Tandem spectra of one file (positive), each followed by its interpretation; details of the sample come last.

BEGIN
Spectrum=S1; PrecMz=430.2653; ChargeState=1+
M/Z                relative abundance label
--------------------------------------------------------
87.0441            1
89.0598            6                  C4H9O2+
103.0755           46                 C5H11O2+
117.0548           100                C5H9O3+
133.0861           5
147.1017           16                 C7H15O3+
161.0811           11                 C7H13O4+
177.1129           1
249.1337           1
255.1135           2
273.1237           14
413.2360           2
430.2708           6
END
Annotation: [M+NH4]+ of C18H36O10; best candidate, uncertain: COCCOCCOCCOCCOCCOCCOCCOCC(=O)OC. Observed at 304 s.
Candidates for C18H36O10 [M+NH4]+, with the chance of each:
COCCOCCOCCOCCOCCOCCOCCOCC(=O)OC, p=68%
COCCOCCOCCOCCOCCOCCOCCOCCC(=O)O, p=5%
none of these, p=27%

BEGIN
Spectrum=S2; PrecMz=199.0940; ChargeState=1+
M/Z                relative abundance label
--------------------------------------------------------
93.0700            14                 C7H9+
95.0856            7                  C7H11+
107.0856           6                  C8H11+
111.0805           9                  C7H11O+
121.0649           17                 C8H9O+
121.1012           13
123.0805           8                  C8H11O+
139.0754           45                 C8H11O2+
149.0598           6
153.0911           5
167.0704           21
181.1223           5
185.0810           12
199.0943           100                C8H16NaO4+ (precursor)
END
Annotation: Best ion formula, uncertain: C8H16NaO4+. Observed at 310 s.

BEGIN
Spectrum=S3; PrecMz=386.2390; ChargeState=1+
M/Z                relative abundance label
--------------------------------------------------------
87.0443            1
89.0598            10                 C4H9O2+
103.0755           47                 C5H11O2+
117.0547           100                C5H9O3+
133.0860           5
147.1017           18                 C7H15O3+
161.0811           10                 C7H13O4+
177.1124           3
249.1331           1
369.2108           3
386.2398           6                  C16H36NO9+ (precursor)
END
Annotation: [M+NH4]+ of C16H32O9; best candidate, uncertain: COCCOCCOCCOCCOCCOCCOCC(=O)OC. Class: Carboxylic acids and derivatives. Observed at 290 s.
Candidates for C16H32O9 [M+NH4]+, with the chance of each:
COCCOCCOCCOCCOCCOCCOCC(=O)OC, p=68%
COCCOCCOCCOCCOCCOCCOCCC(=O)O, p=3%
none of these, p=29%

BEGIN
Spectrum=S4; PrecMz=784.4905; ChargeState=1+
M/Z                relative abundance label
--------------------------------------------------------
87.0442            22                 C4H7O2+
89.0598            100                C4H9O2+
107.0703           1
113.0597           1
117.0910           2
131.0704           5                  C6H11O3+
133.0860           61
175.0965           3
177.1122           16                 C8H17O4+
221.1386           2
767.4631           1
END
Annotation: [M+NH4]+ of C34H70O18, probably HO-PEG17-OH, OCCOCCOCCOCCOCCOCCOCCOCCOCCOCCOCCOCCOCCOCCOCCOCCOCCO. Observed at 305 s.
Candidates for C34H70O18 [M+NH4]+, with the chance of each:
HO-PEG17-OH, OCCOCCOCCOCCOCCOCCOCCOCCOCCOCCOCCOCCOCCOCCOCCOCCOCCO, p=87%
none of these, p=13%

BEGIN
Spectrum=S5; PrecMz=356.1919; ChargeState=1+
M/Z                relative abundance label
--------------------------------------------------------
87.0442            7                  C4H7O2+
89.0598            8                  C4H9O2+
103.0754           3
117.0547           53                 C5H9O3+
131.0703           100                C6H11O3+
133.0859           4
147.1015           1
161.0810           3
175.0966           13                 C8H15O4+
177.1122           1
263.1490           2
281.1597           1
339.2016           4
356.1884           1                  C14H30NO9+ (precursor)
END
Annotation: [M+NH4]+ of C14H26O9; a weak lead is COC(=O)COCCOCCOCCOCCOCC(=O)OC or something close to it. A better scan would help confirm this. Observed at 289 s.
Candidates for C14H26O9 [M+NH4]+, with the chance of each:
COC(=O)COCCOCCOCCOCCOCC(=O)OC, p=7%
O=C(O)CCOCCOCCOCCOCCOCCC(=O)O, p=4%
none of these, p=89%

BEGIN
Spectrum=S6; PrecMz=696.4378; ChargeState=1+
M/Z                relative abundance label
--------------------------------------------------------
87.0442            17                 C4H7O2+
89.0598            100                C4H9O2+
107.0704           1
117.0910           2
131.0704           5                  C6H11O3+
133.0860           62
175.0966           3
177.1123           16                 C8H17O4+
221.1384           2
679.4112           2
END
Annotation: [M+NH4]+ of C30H62O16, probably HO-PEG15-OH, OCCOCCOCCOCCOCCOCCOCCOCCOCCOCCOCCOCCOCCOCCOCCO. Observed at 291 s.
Candidates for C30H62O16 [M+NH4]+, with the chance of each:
HO-PEG15-OH, OCCOCCOCCOCCOCCOCCOCCOCCOCCOCCOCCOCCOCCOCCOCCO, p=89%
none of these, p=11%

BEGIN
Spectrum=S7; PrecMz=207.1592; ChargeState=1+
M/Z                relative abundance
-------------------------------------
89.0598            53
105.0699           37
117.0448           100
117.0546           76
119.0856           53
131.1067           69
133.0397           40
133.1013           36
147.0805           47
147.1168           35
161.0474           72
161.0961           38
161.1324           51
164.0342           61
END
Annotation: Ion formula C10H23O4+; adduct and structure open. A better scan would help confirm this. Observed at 288 s.

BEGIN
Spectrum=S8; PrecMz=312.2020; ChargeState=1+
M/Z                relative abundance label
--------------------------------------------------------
87.0441            1
89.0598            6                  C4H9O2+
103.0754           14                 C5H11O2+
114.0915           1
117.0547           100                C5H9O3+
117.0910           32                 C6H13O2+
131.0704           4
133.0859           1
147.1017           8                  C7H15O3+
161.0810           7                  C7H13O4+
161.1173           8                  C8H17O3+
295.1755           5                  C13H27O7+
312.2024           2                  C13H30NO7+ (precursor)
END
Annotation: [M+NH4]+ of C13H26O7; a weak lead is CCOC(=O)COCCOCCOCCOCCOC or something close to it. Class: Carboxylic acids and derivatives. Observed at 298 s.
Candidates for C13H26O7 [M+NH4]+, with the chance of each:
CCOCCOCCOCCOCCOCC(=O)OC, p=23%
CCOC(=O)COCCOCCOCCOCCOC, p=6%
none of these, p=71%

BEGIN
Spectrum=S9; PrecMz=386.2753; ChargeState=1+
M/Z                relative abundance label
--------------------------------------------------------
87.0442            5                  C4H7O2+
89.0598            11                 C4H9O2+
103.0755           100                C5H11O2+
117.0547           5                  C5H9O3+
118.0581           2
133.0862           4
147.1017           62                 C7H15O3+
165.1123           2
191.1280           2
205.1434           2
253.1660           2
333.1331           2
351.1442           3
369.2482           6                  C17H37O8+
END
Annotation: [M+NH4]+ of C17H36O8; a weak lead is 1,3-bis[2-[2-(2-methoxyethoxy)ethoxy]ethoxy]propane, COCCOCCOCCOCCCOCCOCCOCCOC or something close to it. Class: Organooxygen compounds. Observed at 301 s.

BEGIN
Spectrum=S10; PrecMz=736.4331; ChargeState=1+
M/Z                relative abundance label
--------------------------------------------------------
81.0338            4                  C5H5O+
83.0494            4                  C5H7O+
87.0443            33                 C4H7O2+
89.0599            100                C4H9O2+
99.0441            22                 C5H7O2+
111.0442           17                 C6H7O2+
125.0597           6                  C7H9O2+
131.0705           6                  C6H11O3+
133.0861           60
137.0601           6                  C8H9O2+
155.0705           14                 C8H11O3+
177.1126           15                 C8H17O4+
199.0965           6                  C10H15O4+
719.4067           7                  C32H63O17+
END
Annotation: C32H66NO17+; most likely C32H62O17 as [M+NH4]+. No structure assigned. Observed at 291 s.
Candidates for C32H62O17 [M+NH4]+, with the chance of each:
OCCOCCOCCOCCOCCOCCOCCOC1COC2C(OCCOCCOCCOCCOCCOCCO)COC12 (in silico), p=12%
none of these, p=88%

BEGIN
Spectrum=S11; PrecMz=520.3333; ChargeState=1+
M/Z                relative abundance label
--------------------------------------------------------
87.0442            100                C4H7O2+
89.0598            26                 C4H9O2+
95.0492            5                  C6H7O+
113.0598           21                 C6H9O2+
117.0911           4
131.0704           13                 C6H11O3+
133.0860           17
139.0754           2
157.0861           5                  C8H13O3+
175.0966           6                  C8H15O4+
177.1123           4
201.1121           2
219.1230           3
439.2538           3
END
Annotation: [M+NH4]+ of C22H46O12, probably undecaethylene glycol, OCCOCCOCCOCCOCCOCCOCCOCCOCCOCCOCCO. Observed at 295 s.
Candidates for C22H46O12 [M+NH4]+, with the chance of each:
undecaethylene glycol, OCCOCCOCCOCCOCCOCCOCCOCCOCCOCCOCCO, p=71%
none of these, p=29%

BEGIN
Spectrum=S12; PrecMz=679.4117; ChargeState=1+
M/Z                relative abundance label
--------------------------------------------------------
87.0442            19                 C4H7O2+
89.0599            100                C4H9O2+
107.0704           3
117.0910           2
130.0868           1
131.0704           4                  C6H11O3+
133.0860           55
175.0964           2
177.1123           11                 C8H17O4+
221.1381           1
END
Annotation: [M+H]+ of C30H62O16, probably HO-PEG15-OH, OCCOCCOCCOCCOCCOCCOCCOCCOCCOCCOCCOCCOCCOCCOCCO. Class: Organooxygen compounds. Observed at 292 s.
Candidates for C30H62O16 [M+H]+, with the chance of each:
HO-PEG15-OH, OCCOCCOCCOCCOCCOCCOCCOCCOCCOCCOCCOCCOCCOCCOCCO, p=86%
none of these, p=14%

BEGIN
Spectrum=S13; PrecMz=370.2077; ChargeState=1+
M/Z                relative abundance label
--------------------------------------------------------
87.0442            35                 C4H7O2+
99.0441            100                C5H7O2+
105.0547           2
113.0598           3
115.0754           6                  C6H11O2+
117.0547           78                 C5H9O3+
131.0703           17                 C6H11O3+
133.0859           4
145.0860           4
161.0810           6                  C7H13O4+
163.0965           3
173.1174           3
353.2177           3
370.2057           4                  C15H32NO9+ (precursor)
END
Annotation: [M+NH4]+ of C15H28O9; a weak lead is COC(=O)CCOCCOCCOCCOCCOCCC(=O)O or something close to it. Observed at 310 s.
Candidates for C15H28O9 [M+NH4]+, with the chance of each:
COC(=O)CCOCCOCCOCCOCCOCCC(=O)O, p=36%
COC(=O)CCOCCOCCOCCOCCOCC(=O)OC, p=16%
none of these, p=48%

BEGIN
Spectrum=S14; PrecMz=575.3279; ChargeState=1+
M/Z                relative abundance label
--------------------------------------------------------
87.0442            7                  C4H7O2+
89.0598            44                 C4H9O2+
107.0704           1
117.0547           100                C5H9O3+
117.0909           2
131.0703           2
133.0860           24
161.0810           8                  C7H13O4+
177.1123           5                  C8H17O4+
END
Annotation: [M+H]+ of C25H50O14; best candidate, uncertain: COC(=O)COCCOCCOCCOCCOCCOCCOCCOCCOCCOCCOCCO. Class: Carboxylic acids and derivatives. Observed at 306 s.
Candidates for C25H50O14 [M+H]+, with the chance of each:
COC(=O)COCCOCCOCCOCCOCCOCCOCCOCCOCCOCCOCCO, p=68%
none of these, p=32%

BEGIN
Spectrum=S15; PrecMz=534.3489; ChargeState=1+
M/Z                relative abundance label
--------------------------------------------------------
87.0442            10                 C4H7O2+
89.0599            88                 C4H9O2+
103.0755           100                C5H11O2+
107.0707           2
117.0548           3
117.0911           4
131.0704           4
133.0860           60
147.1017           35                 C7H15O3+
177.1124           17                 C8H17O4+
182.1907           5                  C12H24N+
221.1390           2
517.3224           9                  C23H49O12+
534.3517           3                  C23H52NO12+ (precursor)
END
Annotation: [M+NH4]+ of C23H48O12, probably COCCOCCOCCOCCOCCOCCOCCOCCOCCOCCOCCO. Observed at 289 s.
Candidates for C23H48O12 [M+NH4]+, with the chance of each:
COCCOCCOCCOCCOCCOCCOCCOCCOCCOCCOCCO, p=71%
none of these, p=29%

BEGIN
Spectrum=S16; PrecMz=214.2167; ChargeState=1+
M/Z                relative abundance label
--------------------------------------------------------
81.0701            31                 C6H9+
83.0857            17                 C6H11+
95.0856            52                 C7H11+
97.1013            29                 C7H13+
99.0804            4
109.1013           83                 C8H13+
123.1169           100
137.1326           36                 C10H17+
179.1795           42                 C13H23+
182.0804           4
196.1329           3
196.2061           18                 C13H26N+
197.0810           8
214.2166           54                 C13H28NO+ (precursor)
END
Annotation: C13H28NO+; most likely C13H27NO as [M+H]+. No structure assigned. Observed at 293 s.

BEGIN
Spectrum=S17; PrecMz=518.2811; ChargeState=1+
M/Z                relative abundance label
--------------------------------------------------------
87.0442            6                  C4H7O2+
89.0598            7                  C4H9O2+
103.0390           53                 C4H7O3+
103.0753           6                  C5H11O2+
117.0547           100                C5H9O3+
131.0702           2
133.0860           5
147.0653           5                  C6H11O4+
147.1016           2
161.0809           11                 C7H13O4+
191.0915           2
235.1178           2
249.1336           2
518.2812           2                  C21H44NO13+ (precursor)
END
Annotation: [M+NH4]+ of C21H40O13; best candidate, uncertain: COC(=O)COCCOCCOCCOCCOCCOCCOCCOCCOCC(=O)O. Observed at 294 s.
Candidates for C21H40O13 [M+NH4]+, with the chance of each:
COC(=O)COCCOCCOCCOCCOCCOCCOCCOCCOCC(=O)O, p=67%
none of these, p=33%

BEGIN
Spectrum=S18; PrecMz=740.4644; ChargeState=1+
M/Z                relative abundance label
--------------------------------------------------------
87.0442            18                 C4H7O2+
89.0599            100                C4H9O2+
107.0705           1
113.0598           1
117.0911           2
131.0704           5                  C6H11O3+
133.0861           60
175.0967           3
177.1124           15                 C8H17O4+
221.1388           2
723.4393           2
END
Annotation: [M+NH4]+ of C32H66O17, probably HO-PEG16-OH, OCCOCCOCCOCCOCCOCCOCCOCCOCCOCCOCCOCCOCCOCCOCCOCCO. Class: Organooxygen compounds. Observed at 299 s.
Candidates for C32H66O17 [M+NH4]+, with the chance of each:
HO-PEG16-OH, OCCOCCOCCOCCOCCOCCOCCOCCOCCOCCOCCOCCOCCOCCOCCOCCO, p=84%
none of these, p=16%

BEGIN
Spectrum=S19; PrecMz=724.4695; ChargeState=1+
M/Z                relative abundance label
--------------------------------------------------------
87.0442            18                 C4H7O2+
89.0598            100                C4H9O2+
107.0703           2
117.0910           3
130.0863           1
131.0703           6                  C6H11O3+
133.0860           70
175.0970           3
177.1123           21                 C8H17O4+
221.1384           3
239.1490           1
283.1750           1
679.4104           5                  C30H63O16+
724.4687           10                 C32H70NO16+ (precursor)
END
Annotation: Best ion formula, uncertain: C32H70NO16+. Observed at 293 s.
Candidates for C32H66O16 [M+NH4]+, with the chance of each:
OCCOCCOCCOCCOCCOCCOCCOCCCCOCCOCCOCCOCCOCCOCCOCCO (in silico), p=11%
CCOCCOCCOCCOCCOCCOCCOCCOCCOCCOCCOCCOCCOCCOCCOCCO, p=4%
none of these, p=85%

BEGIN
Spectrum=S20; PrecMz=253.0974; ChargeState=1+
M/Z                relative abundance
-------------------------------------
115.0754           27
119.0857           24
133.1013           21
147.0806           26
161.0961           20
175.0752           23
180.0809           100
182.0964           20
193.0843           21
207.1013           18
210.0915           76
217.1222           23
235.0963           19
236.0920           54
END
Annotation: C15H13N2O2+; most likely C15H12N2O2 as [M+H]+. No structure assigned. Observed at 293 s.

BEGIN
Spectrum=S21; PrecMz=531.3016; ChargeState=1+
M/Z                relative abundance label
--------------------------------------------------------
87.0442            6                  C4H7O2+
89.0599            43                 C4H9O2+
98.9845            2
117.0547           100                C5H9O3+
117.0907           1
131.0707           2
133.0860           25
161.0811           8                  C7H13O4+
177.1125           5                  C8H17O4+
END
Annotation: [M+H]+ of C23H46O13; best candidate, uncertain: COC(=O)COCCOCCOCCOCCOCCOCCOCCOCCOCCOCCO. Observed at 297 s.
Candidates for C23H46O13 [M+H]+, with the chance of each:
COC(=O)COCCOCCOCCOCCOCCOCCOCCOCCOCCOCCO, p=68%
O=C(O)CCOCCOCCOCCOCCOCCOCCOCCOCCOCCOCCO, p=3%
none of these, p=29%

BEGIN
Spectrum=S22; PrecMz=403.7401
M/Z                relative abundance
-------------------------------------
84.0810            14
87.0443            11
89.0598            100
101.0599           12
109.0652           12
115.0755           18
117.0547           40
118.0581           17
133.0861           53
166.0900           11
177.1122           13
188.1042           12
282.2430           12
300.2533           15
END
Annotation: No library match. No confident formula. By mass alone: 117.0547 C5H9O3+, 115.0755 C6H11O2+, 109.0652 C7H9O+, 101.0599 C5H9O2+, 89.0598 C4H9O2+, 87.0443 C4H7O2+, 84.0810 C5H10N+. Commonly read as 89.0598 (polyethylene glycol unit), though other structures fit. Observed at 307 s.

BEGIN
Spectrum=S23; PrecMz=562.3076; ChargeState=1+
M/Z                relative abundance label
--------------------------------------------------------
87.0442            7                  C4H7O2+
89.0598            8                  C4H9O2+
103.0390           57                 C4H7O3+
103.0753           5                  C5H11O2+
117.0547           100                C5H9O3+
131.0703           3
133.0860           6
147.0653           6                  C6H11O4+
147.1017           2
161.0810           11                 C7H13O4+
177.1122           2
191.0914           2
235.1178           3
249.1335           2
END
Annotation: [M+NH4]+ of C23H44O14; best candidate, uncertain: COC(=O)COCCOCCOCCOCCOCCOCCOCCOCCOCCOCC(=O)O. Class: Carboxylic acids and derivatives. Observed at 303 s.
Candidates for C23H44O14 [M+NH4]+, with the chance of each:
COC(=O)COCCOCCOCCOCCOCCOCCOCCOCCOCCOCC(=O)O, p=63%
none of these, p=37%

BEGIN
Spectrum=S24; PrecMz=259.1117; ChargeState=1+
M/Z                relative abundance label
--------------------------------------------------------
93.0700            4
107.0856           4                  C8H11+
109.0650           5                  C7H9O+
135.0807           5                  C9H11O+
149.0962           7                  C10H13O+
161.0712           5                  C9H9N2O+
163.1121           4
167.1068           6                  C10H15O2+
181.0860           3
185.1359           3
191.1068           5
209.0776           3
227.0853           100                C10H15N2O2S+
259.1110           31                 C11H19N2O3S+ (precursor)
END
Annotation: [M+H]+ of C11H18N2O3S; best candidate, uncertain: COC(=O)CCCCC1SCC2NC(=O)NC21. Class: Biotin and derivatives. Observed at 310 s.
Candidates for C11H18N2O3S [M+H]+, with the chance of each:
COC(=O)CCCCC1SCC2NC(=O)NC21, p=57%
none of these, p=43%

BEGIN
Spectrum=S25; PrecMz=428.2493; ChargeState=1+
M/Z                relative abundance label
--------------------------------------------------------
89.0599            2
103.0753           1
115.0754           1
117.0547           100                C5H9O3+
133.0860           2
138.0914           4
161.0810           14                 C7H13O4+
249.1334           3
273.1244           1
274.1074           3
287.1394           7
291.1342           2
383.1908           2
428.2500           51                 C18H38NO10+ (precursor)
END
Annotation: C18H38NO10+; most likely C18H34O10 as [M+NH4]+. No structure assigned. Observed at 300 s.
Candidates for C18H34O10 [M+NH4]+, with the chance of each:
CCOC(=O)CCOCCOCCOCCOCCOCCOCC(=O)OC, p=51%
none of these, p=49%

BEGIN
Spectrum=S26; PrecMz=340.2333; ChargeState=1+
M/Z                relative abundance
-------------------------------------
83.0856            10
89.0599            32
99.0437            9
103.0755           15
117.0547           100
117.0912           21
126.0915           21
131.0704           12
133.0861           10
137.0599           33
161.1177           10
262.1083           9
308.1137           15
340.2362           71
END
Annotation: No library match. Candidate ion formulas, none certain: C15H34NO7+ (score 0.40, explains 76%). By mass alone: 161.1177 C8H17O3+, 137.0599 C8H9O2+, 131.0704 C6H11O3+, 126.0915 C7H12NO+, 117.0912 C6H13O2+, 117.0547 C5H9O3+, 103.0755 C5H11O2+, 99.0437 C5H7O2+, 89.0599 C4H9O2+, 83.0856 C6H11+. Commonly read as 89.0599 (polyethylene glycol unit), though other structures fit. Observed at 298 s.

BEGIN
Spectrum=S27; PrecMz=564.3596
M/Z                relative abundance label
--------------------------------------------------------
87.0442            100                C4H7O2+
89.0597            34                 C4H9O2+
95.0492            6                  C6H7O+
103.0390           5                  C4H7O3+
113.0597           26                 C6H9O2+
117.0546           7                  C5H9O3+
117.0910           4                  C6H13O2+
131.0703           13                 C6H11O3+
133.0859           19
157.0860           5                  C8H13O3+
175.0966           5                  C8H15O4+
177.1122           5                  C8H17O4+
201.1121           3
219.1228           3
END
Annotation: [M+NH4]+ of C24H50O13, probably dodecaethylene glycol, OCCOCCOCCOCCOCCOCCOCCOCCOCCOCCOCCOCCO. Class: Organooxygen compounds. Observed at 303 s.
Candidates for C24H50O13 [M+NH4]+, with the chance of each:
dodecaethylene glycol, OCCOCCOCCOCCOCCOCCOCCOCCOCCOCCOCCOCCO, p=86%
none of these, p=14%

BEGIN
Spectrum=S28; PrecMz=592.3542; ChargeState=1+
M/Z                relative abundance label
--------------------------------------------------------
87.0442            6                  C4H7O2+
89.0598            39                 C4H9O2+
117.0546           100                C5H9O3+
117.0908           2
131.0703           2
133.0859           26
161.0809           11                 C7H13O4+
175.0966           1
177.1122           7                  C8H17O4+
221.1385           1
249.1333           1
575.3273           2
END
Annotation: [M+NH4]+ of C25H50O14, probably COC(=O)COCCOCCOCCOCCOCCOCCOCCOCCOCCOCCOCCO. Class: Carboxylic acids and derivatives. Observed at 304 s.
Candidates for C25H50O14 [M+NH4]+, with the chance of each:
COC(=O)COCCOCCOCCOCCOCCOCCOCCOCCOCCOCCOCCO, p=74%
none of these, p=26%

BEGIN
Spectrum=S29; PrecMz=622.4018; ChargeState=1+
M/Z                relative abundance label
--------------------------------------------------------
87.0442            14                 C4H7O2+
89.0598            96                 C4H9O2+
103.0755           100                C5H11O2+
107.0704           2
117.0546           4
117.0912           6                  C6H13O2+
131.0703           4                  C6H11O3+
133.0860           61
147.1017           35                 C7H15O3+
175.0969           3
177.1123           16                 C8H17O4+
221.1389           3
605.3784           4
622.4010           3                  C27H60NO14+ (precursor)
END
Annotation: [M+NH4]+ of C27H56O14; best candidate, uncertain: COCCOCCOCCOCCOCCOCCOCCOCCOCCOCCOCCOCCOCCO. Class: Organooxygen compounds. Observed at 307 s.
Candidates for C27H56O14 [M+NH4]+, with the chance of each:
COCCOCCOCCOCCOCCOCCOCCOCCOCCOCCOCCOCCOCCO, p=65%
none of these, p=35%

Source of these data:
Source given for the study: environmental samples
MS platform: Q Exactive
Preparation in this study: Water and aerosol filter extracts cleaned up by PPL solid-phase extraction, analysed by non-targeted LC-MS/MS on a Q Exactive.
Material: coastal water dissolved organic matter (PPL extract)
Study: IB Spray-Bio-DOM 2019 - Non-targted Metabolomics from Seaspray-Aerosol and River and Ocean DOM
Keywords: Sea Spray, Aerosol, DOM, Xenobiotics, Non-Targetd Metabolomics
